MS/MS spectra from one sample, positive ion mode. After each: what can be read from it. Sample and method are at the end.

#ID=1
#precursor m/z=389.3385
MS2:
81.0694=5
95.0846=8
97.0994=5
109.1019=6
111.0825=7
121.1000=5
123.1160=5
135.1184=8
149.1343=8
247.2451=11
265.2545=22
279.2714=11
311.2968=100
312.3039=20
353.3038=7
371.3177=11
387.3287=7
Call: Low-mass fragments fit 109.1019 C8H13+. Ranked ion formulas (unconfirmed): C21H45N2O4+, score 0.12. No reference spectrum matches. tR 625 s.

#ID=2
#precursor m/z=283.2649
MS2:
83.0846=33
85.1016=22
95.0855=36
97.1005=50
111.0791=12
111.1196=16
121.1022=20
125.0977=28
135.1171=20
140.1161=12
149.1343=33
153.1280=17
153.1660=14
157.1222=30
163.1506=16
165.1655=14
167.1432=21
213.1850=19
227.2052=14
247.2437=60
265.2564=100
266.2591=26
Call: The ion is C18H35O2+. tR 627 s.
Annotated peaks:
247.2437: C18H31+ (2 H2O lost)
213.1850: C13H25O2+ (C5H10 lost)
167.1432: C11H19O+ (C7H16O lost)
157.1222: C9H17O2+ (C9H18 lost)
153.1280: C10H17O+ (C8H18O lost)
135.1171: C10H15+ (C8H20O2 lost)
121.1022: C9H13+ (C9H22O2 lost)
97.1005: C7H13+ (C11H22O2 lost)
95.0855: C7H11+ (C11H24O2 lost)
85.1016: C6H13+ (C12H22O2 lost)
83.0846: C6H11+

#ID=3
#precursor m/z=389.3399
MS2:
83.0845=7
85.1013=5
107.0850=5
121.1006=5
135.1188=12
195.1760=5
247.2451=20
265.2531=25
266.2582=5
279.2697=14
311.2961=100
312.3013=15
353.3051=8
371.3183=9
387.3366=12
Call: Low-mass fragments fit 83.0845 C6H11+. Ranked ion formulas (unconfirmed): C26H45O2+, score 0.17. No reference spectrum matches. tR 626 s.

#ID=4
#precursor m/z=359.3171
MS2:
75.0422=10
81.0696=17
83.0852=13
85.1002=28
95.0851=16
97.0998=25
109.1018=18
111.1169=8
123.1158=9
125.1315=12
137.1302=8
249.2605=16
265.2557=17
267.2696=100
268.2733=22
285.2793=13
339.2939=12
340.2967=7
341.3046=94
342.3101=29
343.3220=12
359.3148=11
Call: Probably MG 18:0, C21H42O4, as [M+H]+. tR 629 s.
Annotated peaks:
359.3148: C21H43O4+ (precursor)
341.3046: C21H41O3+ (H2O lost)
285.2793: C18H37O2+ (C3H6O2 lost)
267.2696: C18H35O+ (C3H8O3 lost)
111.1169: C8H15+
109.1018: C8H13+
95.0851: C7H11+
85.1002: C6H13+
83.0852: C6H11+
81.0696: C6H9+

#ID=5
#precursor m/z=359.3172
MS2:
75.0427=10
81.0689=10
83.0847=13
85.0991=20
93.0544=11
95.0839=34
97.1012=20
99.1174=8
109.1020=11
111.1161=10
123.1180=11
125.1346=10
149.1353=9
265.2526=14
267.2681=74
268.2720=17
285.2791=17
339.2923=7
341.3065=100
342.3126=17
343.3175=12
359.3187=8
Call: Probably MG 18:0, C21H42O4, as [M+H]+. tR 630 s.
Annotated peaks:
359.3187: C21H43O4+ (precursor)
341.3065: C21H41O3+ (H2O lost)
285.2791: C18H37O2+ (C3H6O2 lost)
267.2681: C18H35O+ (C3H8O3 lost)
265.2526: C18H33O+ (C3H10O3 lost)
123.1180: C9H15+
111.1161: C8H15+
109.1020: C8H13+
99.1174: C7H15+
97.1012: C7H13+
93.0544: C3H9O3+
83.0847: C6H11+
81.0689: C6H9+

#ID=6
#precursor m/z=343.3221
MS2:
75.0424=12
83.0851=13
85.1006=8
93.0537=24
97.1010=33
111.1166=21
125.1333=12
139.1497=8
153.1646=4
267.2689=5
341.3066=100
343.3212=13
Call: The ion is C21H43O3+. tR 631 s.

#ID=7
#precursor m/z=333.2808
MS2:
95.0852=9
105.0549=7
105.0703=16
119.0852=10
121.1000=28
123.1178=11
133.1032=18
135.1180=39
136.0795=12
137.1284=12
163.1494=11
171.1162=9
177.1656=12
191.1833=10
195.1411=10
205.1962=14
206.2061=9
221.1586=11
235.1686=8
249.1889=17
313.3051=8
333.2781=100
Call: The ion is C22H37O2+. tR 634 s.

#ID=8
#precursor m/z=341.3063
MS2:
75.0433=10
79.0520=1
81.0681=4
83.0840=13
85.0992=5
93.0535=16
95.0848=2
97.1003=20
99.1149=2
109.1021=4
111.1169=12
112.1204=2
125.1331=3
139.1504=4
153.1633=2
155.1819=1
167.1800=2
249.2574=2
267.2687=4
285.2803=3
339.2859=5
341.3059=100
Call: Likely formula C21H40O3 ([M+H]+, ion C21H41O3+). tR 629 s.
Annotated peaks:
341.3059: C21H41O3+ (precursor)
285.2803: C18H37O2+ (C3H4O lost)
267.2687: C18H35O+ (C3H6O2 lost)
249.2574: C18H33+ (C3H8O3 lost)
167.1800: C12H23+ (C9H18O3 lost)
153.1633: C11H21+ (C10H20O3 lost)
125.1331: C9H17+
111.1169: C8H15+
109.1021: C8H13+
97.1003: C7H13+
95.0848: C7H11+
75.0433: C3H7O2+

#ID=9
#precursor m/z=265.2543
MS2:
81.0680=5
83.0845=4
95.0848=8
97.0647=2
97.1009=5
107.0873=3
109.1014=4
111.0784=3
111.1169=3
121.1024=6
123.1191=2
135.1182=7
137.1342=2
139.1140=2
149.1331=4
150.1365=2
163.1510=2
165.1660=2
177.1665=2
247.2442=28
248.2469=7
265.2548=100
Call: The ion is C18H33O+. Class: Fatty Acyls. tR 626 s.
Annotated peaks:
265.2548: C18H33O+ (precursor)
247.2442: C18H31+ (H2O lost)
149.1331: C11H17+ (C7H16O lost)
135.1182: C10H15+ (C8H18O lost)
121.1024: C9H13+ (C9H20O lost)
111.1169: C8H15+ (C10H18O lost)
109.1014: C8H13+ (C10H20O lost)
97.1009: C7H13+ (C11H20O lost)
97.0647: C6H9O+ (C12H24 lost)
95.0848: C7H11+ (C11H22O lost)

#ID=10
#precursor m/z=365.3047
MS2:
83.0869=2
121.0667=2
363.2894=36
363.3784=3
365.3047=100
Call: The ion is C21H42NaO3+. This ion alone may not settle the call. tR 625 s.

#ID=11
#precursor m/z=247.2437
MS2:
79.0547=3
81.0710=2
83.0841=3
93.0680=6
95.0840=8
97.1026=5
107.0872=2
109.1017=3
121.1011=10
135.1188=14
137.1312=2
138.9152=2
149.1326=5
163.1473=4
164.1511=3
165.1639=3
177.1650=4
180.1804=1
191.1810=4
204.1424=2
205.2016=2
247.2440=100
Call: The ion is C18H31+. tR 624 s.

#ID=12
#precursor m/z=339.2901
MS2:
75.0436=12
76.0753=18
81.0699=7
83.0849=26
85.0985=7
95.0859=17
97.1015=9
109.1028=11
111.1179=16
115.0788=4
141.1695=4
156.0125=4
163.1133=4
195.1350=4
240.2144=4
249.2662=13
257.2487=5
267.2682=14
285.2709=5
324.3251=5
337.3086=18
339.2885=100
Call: Tentative composition C21H39O3+. tR 625 s.

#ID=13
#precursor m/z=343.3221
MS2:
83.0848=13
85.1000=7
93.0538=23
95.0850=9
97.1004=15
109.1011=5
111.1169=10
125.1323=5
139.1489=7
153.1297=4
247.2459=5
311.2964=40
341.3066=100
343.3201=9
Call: The ion is C21H43O3+. tR 626 s.

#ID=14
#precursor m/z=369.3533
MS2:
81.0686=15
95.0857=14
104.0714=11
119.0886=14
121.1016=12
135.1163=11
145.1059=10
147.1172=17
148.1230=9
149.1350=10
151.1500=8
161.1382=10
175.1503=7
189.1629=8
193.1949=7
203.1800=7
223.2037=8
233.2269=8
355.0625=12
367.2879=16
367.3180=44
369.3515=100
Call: Tentative composition C27H45+. tR 635 s.

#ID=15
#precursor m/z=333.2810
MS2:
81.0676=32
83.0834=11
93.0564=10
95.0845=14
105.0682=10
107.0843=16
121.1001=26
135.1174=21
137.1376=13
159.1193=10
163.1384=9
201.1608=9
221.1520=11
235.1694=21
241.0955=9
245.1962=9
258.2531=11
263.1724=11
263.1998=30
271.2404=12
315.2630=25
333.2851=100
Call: Low-mass fragments fit 135.1174 C10H15+. No confident formula. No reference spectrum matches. tR 635 s.

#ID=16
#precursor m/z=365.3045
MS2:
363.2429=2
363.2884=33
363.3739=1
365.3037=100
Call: The ion is C21H42NaO3+. This ion alone may not settle the call. tR 624 s.

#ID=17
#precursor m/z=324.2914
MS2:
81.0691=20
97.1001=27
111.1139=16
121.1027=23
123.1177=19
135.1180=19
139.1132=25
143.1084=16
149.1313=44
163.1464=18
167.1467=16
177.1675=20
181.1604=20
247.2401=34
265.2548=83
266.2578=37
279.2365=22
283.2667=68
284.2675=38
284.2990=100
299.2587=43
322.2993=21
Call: The ion is C20H38NO2+. A better scan would help confirm this. tR 631 s.

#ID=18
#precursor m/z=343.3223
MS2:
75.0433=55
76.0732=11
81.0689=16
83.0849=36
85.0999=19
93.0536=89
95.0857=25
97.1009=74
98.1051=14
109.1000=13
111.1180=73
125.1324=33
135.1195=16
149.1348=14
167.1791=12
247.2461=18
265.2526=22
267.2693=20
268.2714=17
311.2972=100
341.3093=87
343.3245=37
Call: Probably MG O-18:1, C21H42O3, as [M+H]+. tR 625 s.
Annotated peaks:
343.3245: C21H43O3+ (precursor)
311.2972: C20H39O2+ (CH4O lost)
267.2693: C18H35O+ (C3H8O2 lost)
265.2526: C18H33O+ (C3H10O2 lost)
167.1791: C12H23+ (C9H20O3 lost)
125.1324: C9H17+
111.1180: C8H15+
97.1009: C7H13+
95.0857: C7H11+
83.0849: C6H11+
81.0689: C6H9+
75.0433: C3H7O2+

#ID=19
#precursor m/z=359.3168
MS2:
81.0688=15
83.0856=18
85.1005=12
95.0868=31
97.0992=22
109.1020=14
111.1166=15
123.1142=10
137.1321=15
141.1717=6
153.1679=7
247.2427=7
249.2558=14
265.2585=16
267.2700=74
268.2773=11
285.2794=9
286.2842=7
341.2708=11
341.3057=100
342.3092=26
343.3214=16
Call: Probably MG 18:0, C21H42O4, as [M+H]+. tR 628 s.
Annotated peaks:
341.3057: C21H41O3+ (H2O lost)
285.2794: C18H37O2+ (C3H6O2 lost)
267.2700: C18H35O+ (C3H8O3 lost)
247.2427: C18H31+ (C3H12O4 lost)
137.1321: C10H17+
111.1166: C8H15+
109.1020: C8H13+
95.0868: C7H11+
85.1005: C6H13+
83.0856: C6H11+

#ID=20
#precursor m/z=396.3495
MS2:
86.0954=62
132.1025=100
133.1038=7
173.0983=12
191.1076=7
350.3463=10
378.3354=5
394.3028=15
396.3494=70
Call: Tentatively the lipid FA 18:1 amide of leucine (C24H45NO3, [M+H]+). A better scan would help confirm this. tR 626 s.
Annotated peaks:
396.3494: C24H46NO3+ (precursor)
378.3354: C24H44NO2+ (H2O lost)
191.1076: C12H15O2+
132.1025: C6H14NO2+

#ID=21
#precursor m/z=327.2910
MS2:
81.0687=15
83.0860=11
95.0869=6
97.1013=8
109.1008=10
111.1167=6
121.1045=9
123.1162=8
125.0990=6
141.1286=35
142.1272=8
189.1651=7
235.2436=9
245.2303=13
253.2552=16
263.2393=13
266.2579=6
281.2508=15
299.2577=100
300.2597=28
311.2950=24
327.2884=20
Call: Tentative composition C20H39O3+. tR 633 s.
Annotated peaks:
327.2884: C20H39O3+ (precursor)
299.2577: C18H35O3+ (C2H4 lost)
263.2393: C18H31O+ (C2H8O2 lost)
235.2436: C17H31+ (C3H8O3 lost)
141.1286: C9H17O+ (C11H22O2 lost)
123.1162: C9H15+
111.1167: C8H15+
109.1008: C8H13+
97.1013: C7H13+
95.0869: C7H11+
83.0860: C6H11+

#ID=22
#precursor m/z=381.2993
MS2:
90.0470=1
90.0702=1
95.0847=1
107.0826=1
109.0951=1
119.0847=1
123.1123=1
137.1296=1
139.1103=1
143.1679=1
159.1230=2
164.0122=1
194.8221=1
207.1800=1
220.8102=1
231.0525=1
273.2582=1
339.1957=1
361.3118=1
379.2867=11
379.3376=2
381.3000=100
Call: Tentative composition C21H42NaO4+. A better scan would help confirm this. tR 635 s.

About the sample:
Species: Mus musculus
Instrument: maXis
Study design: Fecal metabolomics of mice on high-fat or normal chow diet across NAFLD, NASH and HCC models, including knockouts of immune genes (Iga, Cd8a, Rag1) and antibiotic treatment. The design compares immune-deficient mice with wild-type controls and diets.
Antibiotics: none
Treatment: high-fat diet
Strain: C57Bl/6
Method: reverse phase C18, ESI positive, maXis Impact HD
Health: NASH, obesity, CD8KO
Genotype: Cd8a knockout
Extract: ethanol-water (9:1)
Material: feces
Time: 6 months
Project: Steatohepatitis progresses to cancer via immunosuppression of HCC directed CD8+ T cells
